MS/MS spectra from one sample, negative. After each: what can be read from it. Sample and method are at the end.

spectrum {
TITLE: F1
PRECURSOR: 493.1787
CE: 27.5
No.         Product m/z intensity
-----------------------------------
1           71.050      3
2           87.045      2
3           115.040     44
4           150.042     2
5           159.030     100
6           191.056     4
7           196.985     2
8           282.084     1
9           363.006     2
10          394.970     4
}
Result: Fragments with one fitting formula: 159.030 C6H7O5-, 115.040 C5H7O3-.

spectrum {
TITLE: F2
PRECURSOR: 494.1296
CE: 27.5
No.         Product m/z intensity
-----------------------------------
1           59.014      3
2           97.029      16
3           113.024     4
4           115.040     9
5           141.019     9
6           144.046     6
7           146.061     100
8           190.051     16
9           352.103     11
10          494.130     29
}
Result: Candidate ion formulas, none certain: C22H24NO12- 0.70. Top candidate: [M-H]- of C22H25NO12. If C22H24NO12-: fragments: 352.103 C16H18NO8-, 190.051 C10H8NO3-, 146.061 C9H8NO-, 144.046 C9H6NO-, 141.019 C6H5O4-, 115.040 C5H7O3-, 97.029 C5H5O2-.

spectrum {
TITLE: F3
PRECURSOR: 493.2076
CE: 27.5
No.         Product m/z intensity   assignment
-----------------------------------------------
1           59.014      23          C2H3O2-
2           61.988      92
3           71.014      7           C3H3O2-
4           73.029      7           C3H5O2-
5           101.024     7           C4H5O3-
6           113.024     5           C5H5O3-
7           150.069     10          C9H10O2-•
8           271.134     100         C17H19O3-
9           289.145     22          C17H21O4-
10          451.195     9
}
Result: Ion formula probably C25H33O10-.

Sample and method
Source given for the study: Stemona japonica
MS platform: Q Exactive
Dataset: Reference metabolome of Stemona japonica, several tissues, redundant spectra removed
